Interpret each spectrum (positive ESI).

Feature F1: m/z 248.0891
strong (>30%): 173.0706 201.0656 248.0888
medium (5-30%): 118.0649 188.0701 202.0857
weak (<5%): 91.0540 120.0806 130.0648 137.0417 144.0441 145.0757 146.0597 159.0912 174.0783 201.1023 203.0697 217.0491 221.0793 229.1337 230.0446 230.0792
Reads as calcium adduct ion (CaC5H19N3O4Na+). Estimated probability 0.54. It comes off at 3.1 min.

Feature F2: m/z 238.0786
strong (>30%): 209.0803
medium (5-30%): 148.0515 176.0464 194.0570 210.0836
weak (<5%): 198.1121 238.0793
Likely formula C12H12O5 ([M+H]+, ion C12H13O5+). What was isolated is the M+1 isotope of that ion. Estimated probability 0.87. It comes off at 3.1 min.

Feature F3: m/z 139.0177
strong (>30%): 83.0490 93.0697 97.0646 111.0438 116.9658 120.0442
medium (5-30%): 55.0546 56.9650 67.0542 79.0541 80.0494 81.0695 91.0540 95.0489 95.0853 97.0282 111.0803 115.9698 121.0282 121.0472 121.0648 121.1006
Small ions: 55.0546 C4H7+. It comes off at 3.2 min.

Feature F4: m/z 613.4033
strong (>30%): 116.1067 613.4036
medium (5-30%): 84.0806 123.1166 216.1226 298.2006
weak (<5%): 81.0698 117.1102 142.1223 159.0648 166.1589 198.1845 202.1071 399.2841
Main product ions: 298.2006 C16H28NO4+, 216.1226 C10H18NO4+, 142.1223 C8H16NO+, 123.1166 C9H15+, 116.1067 C6H14NO+, 84.0806 C5H10N+. Likely formula C32H56N2O9 ([M+H]+, ion C32H57N2O9+). Estimated probability 0.78. It comes off at 3.2 min.

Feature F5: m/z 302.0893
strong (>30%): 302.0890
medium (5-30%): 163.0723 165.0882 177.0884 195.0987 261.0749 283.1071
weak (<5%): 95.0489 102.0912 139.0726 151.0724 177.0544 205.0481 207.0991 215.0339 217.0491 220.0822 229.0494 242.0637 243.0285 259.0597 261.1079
Small ions: 102.0912 C5H12NO+, 95.0489 C6H7O+. It comes off at 3.2 min.

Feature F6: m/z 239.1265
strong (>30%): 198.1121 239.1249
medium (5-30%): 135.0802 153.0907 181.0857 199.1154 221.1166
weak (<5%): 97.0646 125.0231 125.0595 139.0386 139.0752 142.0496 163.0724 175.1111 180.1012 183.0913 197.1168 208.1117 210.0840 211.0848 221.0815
Likely formula C13H18O4 ([M+H]+, ion C13H19O4+). Some main peaks are unassigned, so the spectrum may be mixed. It comes off at 3.2 min.

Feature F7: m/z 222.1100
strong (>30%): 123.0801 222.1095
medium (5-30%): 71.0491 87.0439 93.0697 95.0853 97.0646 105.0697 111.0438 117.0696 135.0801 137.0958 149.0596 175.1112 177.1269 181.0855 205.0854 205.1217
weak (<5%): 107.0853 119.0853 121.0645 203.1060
Ion formula probably C10H17NNaO3+. This ion alone may not settle the call. Estimated probability 0.83. It comes off at 3.2 min.

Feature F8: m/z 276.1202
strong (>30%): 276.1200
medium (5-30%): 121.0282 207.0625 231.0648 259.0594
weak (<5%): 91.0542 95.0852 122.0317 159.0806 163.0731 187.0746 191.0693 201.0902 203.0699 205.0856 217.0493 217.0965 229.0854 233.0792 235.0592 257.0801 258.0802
Assigned ions: 207.0625 C9H12NaO4+, 203.0699 C12H11O3+, 191.0693 C11H11O3+, 187.0746 C12H11O2+, 163.0731 C8H12NaO2+, 121.0282 C7H5O2+. Ion formula probably C13H19NNaO4+. It comes off at 3.2 min.

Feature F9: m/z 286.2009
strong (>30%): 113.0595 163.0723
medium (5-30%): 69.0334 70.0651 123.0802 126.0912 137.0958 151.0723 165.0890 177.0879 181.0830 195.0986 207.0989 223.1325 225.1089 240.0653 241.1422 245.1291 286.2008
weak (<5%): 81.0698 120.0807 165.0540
Fragment formulas: 241.1422 C13H21O4+, 223.1325 C13H19O3+, 137.0958 C9H13O+, 123.0802 C8H11O+, 113.0595 C6H9O2+, 69.0334 C4H5O+. Ion formula probably C15H28NO4+. Some main peaks are unassigned, so the spectrum may be mixed. It comes off at 3.2 min.

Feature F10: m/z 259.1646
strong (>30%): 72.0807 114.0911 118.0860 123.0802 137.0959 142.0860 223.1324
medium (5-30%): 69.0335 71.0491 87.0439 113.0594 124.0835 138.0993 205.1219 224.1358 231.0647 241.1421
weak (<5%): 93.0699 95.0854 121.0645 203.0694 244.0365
Likely formula C12H22N2O4 ([M+H]+, ion C12H23N2O4+). Likely class: Carboxylic acids and derivatives. Estimated probability 0.83. It comes off at 3.2 min.

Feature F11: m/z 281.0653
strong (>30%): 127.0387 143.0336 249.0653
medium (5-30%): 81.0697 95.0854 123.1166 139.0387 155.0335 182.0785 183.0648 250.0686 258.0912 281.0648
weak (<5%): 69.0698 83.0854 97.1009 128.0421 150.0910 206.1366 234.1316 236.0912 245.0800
Ion formula probably C13H13O7+. Estimated probability 0.58. It comes off at 3.2 min.

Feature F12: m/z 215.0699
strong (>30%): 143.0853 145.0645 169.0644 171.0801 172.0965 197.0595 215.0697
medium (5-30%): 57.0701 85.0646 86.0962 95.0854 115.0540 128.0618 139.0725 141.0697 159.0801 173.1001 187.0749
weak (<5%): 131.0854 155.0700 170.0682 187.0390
Precursor loses H2O to 197.0595, CO2 to 171.0801, CH2O2 to 169.0644, C2H2O3 to 141.0697. The ion is C13H11O3+. Estimated probability 1.00. It comes off at 3.3 min.

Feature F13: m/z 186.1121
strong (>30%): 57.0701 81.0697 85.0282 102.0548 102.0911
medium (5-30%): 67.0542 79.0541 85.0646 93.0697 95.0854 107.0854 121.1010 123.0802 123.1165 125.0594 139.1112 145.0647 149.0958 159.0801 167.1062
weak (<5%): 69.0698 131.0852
Precursor loses C5H7NO3 to 57.0701. Likely formula C9H15NO3 ([M+H]+, ion C9H16NO3+). Estimated probability 0.83. It comes off at 3.3 min.
Candidates for C9H15NO3 [M+H]+, with the chance of each: CC(=O)CC(=O)NC(=O)CC(C)C (in silico), p=0.07 | 2-methyl-N-(3-oxobutanoyl)butanamide, CCC(C)C(=O)NC(=O)CC(C)=O, p=0.06 | N-(3-oxobutanoyl)pentanamide, CCCCC(=O)NC(=O)CC(C)=O, p=0.04 | something else, p=0.83

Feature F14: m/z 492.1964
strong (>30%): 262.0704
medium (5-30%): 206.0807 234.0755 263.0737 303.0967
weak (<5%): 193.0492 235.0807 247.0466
Assigned ions: 303.0967 C15H15N2O5+, 262.0704 C13H12NO5+, 234.0755 C12H12NO4+, 206.0807 C11H12NO3+. Ion formula probably C23H30N3O9+. Estimated probability 0.65. It comes off at 3.3 min.

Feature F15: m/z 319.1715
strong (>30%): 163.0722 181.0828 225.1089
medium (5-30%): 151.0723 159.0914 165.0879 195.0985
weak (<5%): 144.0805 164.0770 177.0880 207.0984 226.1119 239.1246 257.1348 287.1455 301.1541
Tentatively COCN(CO)c1nc(NCO)nc(N(COC)COC)n1 or a related isomer (C11H22N6O5, [M+H]+). Estimated probability 0.52. It comes off at 3.3 min.
Candidates for C11H22N6O5 [M+H]+, with the chance of each: COCN(CO)c1nc(NCO)nc(N(COC)COC)n1, p=0.30 | COCNc1nc(N(CO)COC)nc(N(CO)COC)n1, p=0.24 | something else, p=0.46

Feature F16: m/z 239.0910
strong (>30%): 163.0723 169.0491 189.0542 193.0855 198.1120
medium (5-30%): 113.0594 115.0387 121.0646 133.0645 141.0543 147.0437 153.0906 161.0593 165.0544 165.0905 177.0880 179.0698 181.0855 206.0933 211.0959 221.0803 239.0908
Precursor loses H2O to 221.0803, CO to 211.0959, CH2O2 to 193.0855, C2H4O2 to 179.0698. Likely formula C12H14O5 ([M+H]+, ion C12H15O5+). It comes off at 3.3 min.

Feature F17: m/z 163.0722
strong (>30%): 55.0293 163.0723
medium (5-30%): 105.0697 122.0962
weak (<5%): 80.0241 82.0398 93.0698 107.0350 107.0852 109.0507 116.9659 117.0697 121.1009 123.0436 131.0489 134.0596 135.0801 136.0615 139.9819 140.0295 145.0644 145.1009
Small ions: 109.0507 C4H5N4+, 82.0398 C3H4N3+, 55.0293 C2H3N2+. It comes off at 3.3 min.

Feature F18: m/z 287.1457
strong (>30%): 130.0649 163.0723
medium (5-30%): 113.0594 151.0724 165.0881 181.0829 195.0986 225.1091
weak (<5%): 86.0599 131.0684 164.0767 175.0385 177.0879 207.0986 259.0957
Small ions: 130.0649 C9H8N+. Often a marker: 130.0649 (indole methylene); isomers are possible. It comes off at 3.3 min.

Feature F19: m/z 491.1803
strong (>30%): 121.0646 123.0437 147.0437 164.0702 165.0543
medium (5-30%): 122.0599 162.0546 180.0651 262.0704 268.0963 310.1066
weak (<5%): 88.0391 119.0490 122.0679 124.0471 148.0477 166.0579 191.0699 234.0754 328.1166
Ion formula probably C27H27N2O7+. Estimated probability 0.65. It comes off at 3.3 min.

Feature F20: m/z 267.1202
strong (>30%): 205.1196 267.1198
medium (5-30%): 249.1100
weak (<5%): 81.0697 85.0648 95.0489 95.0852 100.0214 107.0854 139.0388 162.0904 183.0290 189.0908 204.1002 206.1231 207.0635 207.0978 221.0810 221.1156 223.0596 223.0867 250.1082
Precursor loses H2O to 249.1100. Ion formula probably C12H20NaO5+. This ion alone may not settle the call. Estimated probability 0.68. It comes off at 3.4 min.

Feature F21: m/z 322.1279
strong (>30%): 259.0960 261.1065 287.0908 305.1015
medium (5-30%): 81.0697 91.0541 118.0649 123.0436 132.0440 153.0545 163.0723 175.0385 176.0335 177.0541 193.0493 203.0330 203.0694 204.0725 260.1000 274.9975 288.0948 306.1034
Precursor loses NH3 to 305.1015, H2O + NH3 to 287.0908. Ion formula probably C16H20NO6+. Estimated probability 0.71. It comes off at 3.4 min.

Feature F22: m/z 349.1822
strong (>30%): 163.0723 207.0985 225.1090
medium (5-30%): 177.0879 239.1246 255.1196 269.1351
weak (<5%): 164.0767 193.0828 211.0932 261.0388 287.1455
Tentatively COCN(CO)c1nc(N(CO)CO)nc(N(COC)COC)n1 or a related isomer (C12H24N6O6, [M+H]+). Estimated probability 0.52. It comes off at 3.4 min.
Candidates for C12H24N6O6 [M+H]+, with the chance of each: COCN(CO)c1nc(N(CO)COC)nc(N(CO)COC)n1, p=0.30 | COCN(CO)c1nc(N(CO)CO)nc(N(COC)COC)n1, p=0.26 | something else, p=0.44

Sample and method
Organism listed for the study: Alternaria
Instrument: Q Exactive
Preparation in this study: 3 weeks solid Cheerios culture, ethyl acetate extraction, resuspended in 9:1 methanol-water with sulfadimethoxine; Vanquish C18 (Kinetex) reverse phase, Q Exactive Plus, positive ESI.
Extract: ethyl acetate
Material: fungal culture extract
Method: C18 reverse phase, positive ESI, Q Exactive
Time: 3 weeks
Title: Chemical and Genetic Fungal Diversity
Tags: LCMS, ALTERNARIA
